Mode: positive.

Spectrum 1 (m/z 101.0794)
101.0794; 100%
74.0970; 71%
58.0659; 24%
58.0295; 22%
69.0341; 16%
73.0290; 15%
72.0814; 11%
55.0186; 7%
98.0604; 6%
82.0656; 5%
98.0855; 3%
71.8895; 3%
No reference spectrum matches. Formula: undetermined. RT 10.4 min. CE 35.

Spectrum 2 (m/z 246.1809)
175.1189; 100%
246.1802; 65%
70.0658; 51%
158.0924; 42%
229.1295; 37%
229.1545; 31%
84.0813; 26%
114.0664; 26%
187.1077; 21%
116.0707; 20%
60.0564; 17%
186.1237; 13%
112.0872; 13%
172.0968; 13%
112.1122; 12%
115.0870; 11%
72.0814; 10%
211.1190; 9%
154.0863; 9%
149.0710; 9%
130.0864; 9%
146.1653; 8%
The ion is C11H24N3O3+. (p = 1.00) The spectrum may be mixed. RT 10.3 min. CE 35.
Annotated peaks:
  m/z 70.0658 C4H8N+
  m/z 72.0814 C4H10N+
  m/z 84.0813 C5H10N+
  m/z 112.0872 C5H10N3+
  m/z 112.1122 C7H14N+
  m/z 114.0664 C4H8N3O+
  m/z 115.0870 C5H11N2O+
  m/z 116.0707 C5H10NO2+
  m/z 130.0864 C6H12NO2+
  m/z 146.1653 C7H20N3+
  m/z 154.0863 C8H12NO2+ (loss of C3H12N2O)
  m/z 158.0924 C6H12N3O2+ (loss of C5H12O)
  m/z 172.0968 C8H14NO3+ (loss of C3H10N2)
  m/z 186.1237 C8H16N3O2+ (loss of C3H8O)
  m/z 187.1077 C8H15N2O3+ (loss of C3H9N)
  m/z 229.1545 C11H21N2O3+ (loss of NH3)
  m/z 246.1802 precursor

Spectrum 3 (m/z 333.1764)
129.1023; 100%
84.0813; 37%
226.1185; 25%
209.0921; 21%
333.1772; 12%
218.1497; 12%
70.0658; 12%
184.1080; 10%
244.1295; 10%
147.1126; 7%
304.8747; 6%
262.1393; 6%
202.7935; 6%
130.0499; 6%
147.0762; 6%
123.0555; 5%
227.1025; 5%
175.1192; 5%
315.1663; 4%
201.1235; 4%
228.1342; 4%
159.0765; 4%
Tentatively Asp-Lys-Ala, CC(NC(=O)C(CCCCN)NC(=O)C(N)CC(=O)O)C(=O)O or a related isomer (C13H24N4O6, [M+H]+). (p = 0.51). RT 10.3 min. CE 35.
Annotated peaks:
  m/z 70.0658 C4H8N+
  m/z 84.0813 C5H10N+
  m/z 123.0555 C6H7N2O+
  m/z 129.1023 C6H13N2O+
  m/z 130.0499 C5H8NO3+
  m/z 147.0762 C5H11N2O3+
  m/z 147.1126 C6H15N2O2+
  m/z 159.0765 C6H11N2O3+
  m/z 175.1192 C6H15N4O2+
  m/z 184.1080 C8H14N3O2+
  m/z 201.1235 C9H17N2O3+
  m/z 209.0921 C10H13N2O3+
  m/z 218.1497 C9H20N3O3+
  m/z 226.1185 C10H16N3O3+
  m/z 227.1025 C10H15N2O4+
  m/z 228.1342 C10H18N3O3+
  m/z 244.1295 C10H18N3O4+ (loss of C3H7NO2)
  m/z 315.1663 C13H23N4O5+ (loss of H2O)
  m/z 333.1772 precursor
Structure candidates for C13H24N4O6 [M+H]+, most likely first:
  0.14 Asp-Lys-Ala, CC(NC(=O)C(CCCCN)NC(=O)C(N)CC(=O)O)C(=O)O
  0.05 aspartylalanyllysine, CC(NC(=O)C(N)CC(=O)O)C(=O)NC(CCCCN)C(=O)O
  0.81 not listed

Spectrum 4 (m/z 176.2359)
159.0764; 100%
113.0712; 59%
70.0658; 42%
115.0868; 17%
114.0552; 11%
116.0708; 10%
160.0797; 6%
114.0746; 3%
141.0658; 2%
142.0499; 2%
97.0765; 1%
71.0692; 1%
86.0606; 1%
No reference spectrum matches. Formula: undetermined. The spectrum may be mixed. RT 10.2 min. CE 35.

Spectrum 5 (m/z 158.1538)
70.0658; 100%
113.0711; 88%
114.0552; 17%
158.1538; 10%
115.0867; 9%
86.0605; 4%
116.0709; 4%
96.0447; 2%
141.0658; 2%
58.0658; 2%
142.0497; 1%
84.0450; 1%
Best ion formula, uncertain: C9H20NO+. RT 10.3 min. CE 35.

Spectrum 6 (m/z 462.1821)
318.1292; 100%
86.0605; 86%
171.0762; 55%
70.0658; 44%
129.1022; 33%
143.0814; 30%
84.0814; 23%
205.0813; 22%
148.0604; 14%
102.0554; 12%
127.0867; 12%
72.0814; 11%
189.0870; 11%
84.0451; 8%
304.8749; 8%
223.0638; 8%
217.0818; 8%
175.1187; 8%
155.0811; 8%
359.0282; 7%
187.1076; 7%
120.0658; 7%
Best ion formula, uncertain: C17H28N5O10+. (p = 0.51). RT 10.3 min. CE 35.
Annotated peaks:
  m/z 70.0658 C4H8N+
  m/z 72.0814 C4H10N+
  m/z 84.0451 C4H6NO+
  m/z 84.0814 C5H10N+
  m/z 86.0605 C4H8NO+
  m/z 102.0554 C4H8NO2+
  m/z 120.0658 C4H10NO3+
  m/z 127.0867 C6H11N2O+
  m/z 129.1022 C6H13N2O+
  m/z 143.0814 C6H11N2O2+
  m/z 148.0604 C5H10NO4+
  m/z 155.0811 C7H11N2O2+
  m/z 171.0762 C7H11N2O3+
  m/z 175.1187 C6H15N4O2+
  m/z 187.1076 C8H15N2O3+
  m/z 189.0870 C7H13N2O4+
  m/z 217.0818 C8H13N2O5+
  m/z 318.1292 C12H20N3O7+

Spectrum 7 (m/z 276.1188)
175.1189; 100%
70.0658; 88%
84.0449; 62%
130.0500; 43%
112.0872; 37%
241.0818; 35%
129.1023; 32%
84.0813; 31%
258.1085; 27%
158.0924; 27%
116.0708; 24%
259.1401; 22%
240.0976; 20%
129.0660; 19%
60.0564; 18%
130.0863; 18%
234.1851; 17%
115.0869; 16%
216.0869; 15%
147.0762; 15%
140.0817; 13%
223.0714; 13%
Likely formula C10H17N3O6 ([M+H]+, ion C10H18N3O6+). Likely class: Carboxylic acids and derivatives. (p = 0.97) The spectrum may be mixed. RT 10.3 min. CE 35.
Annotated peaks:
  m/z 70.0658 C4H8N+
  m/z 84.0449 C4H6NO+
  m/z 84.0813 C5H10N+
  m/z 112.0872 C5H10N3+
  m/z 115.0869 C5H11N2O+
  m/z 116.0708 C5H10NO2+
  m/z 129.0660 C5H9N2O2+
  m/z 129.1023 C6H13N2O+
  m/z 130.0500 C5H8NO3+
  m/z 130.0863 C6H12NO2+
  m/z 140.0817 C6H10N3O+
  m/z 147.0762 C5H11N2O3+
  m/z 158.0924 C6H12N3O2+
  m/z 216.0869 C9H14NO5+ (loss of CH4N2O)
  m/z 223.0714 C10H11N2O4+ (loss of 2 H2O + NH3)
  m/z 240.0976 C10H14N3O4+ (loss of 2 H2O)
  m/z 241.0818 C10H13N2O5+ (loss of H2O + NH3)
  m/z 258.1085 C10H16N3O5+ (loss of H2O)

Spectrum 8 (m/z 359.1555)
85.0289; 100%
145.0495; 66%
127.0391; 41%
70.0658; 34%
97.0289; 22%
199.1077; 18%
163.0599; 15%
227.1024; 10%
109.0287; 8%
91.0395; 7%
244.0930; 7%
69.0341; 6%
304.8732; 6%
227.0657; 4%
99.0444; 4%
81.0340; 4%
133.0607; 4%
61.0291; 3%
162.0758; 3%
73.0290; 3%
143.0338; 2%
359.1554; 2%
[M+H]+ of C14H22N4O7; probably Pro-Glu-Asn, NC(=O)CC(NC(=O)C(CCC(=O)O)NC(=O)C1CCCN1)C(=O)O or a near isomer. (p = 0.72). RT 10.3 min. CE 35.
Annotated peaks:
  m/z 69.0341 C4H5O+
  m/z 70.0658 C4H8N+
  m/z 85.0289 C4H5O2+
  m/z 91.0395 C3H7O3+
  m/z 97.0289 C5H5O2+
  m/z 99.0444 C5H7O2+
  m/z 109.0287 C6H5O2+
  m/z 127.0391 C6H7O3+
  m/z 145.0495 C6H9O4+
  m/z 163.0599 C6H11O5+
  m/z 199.1077 C9H15N2O3+
  m/z 227.1024 C10H15N2O4+
  m/z 244.0930 C9H14N3O5+
  m/z 359.1554 precursor
Structure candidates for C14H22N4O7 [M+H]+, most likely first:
  0.72 Pro-Glu-Asn, NC(=O)CC(NC(=O)C(CCC(=O)O)NC(=O)C1CCCN1)C(=O)O
  0.28 not listed

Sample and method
Source: Bacteroides fragilis
MS platform: Thermo Q-Exactive HF
Run details: strain: ATCC 25285; method: HILIC-HRMS; treatment: 13C-labelled inulin tracer; time: 24 h; material: microbial cells; sample source: Bacteroides fragilis cells
Dataset: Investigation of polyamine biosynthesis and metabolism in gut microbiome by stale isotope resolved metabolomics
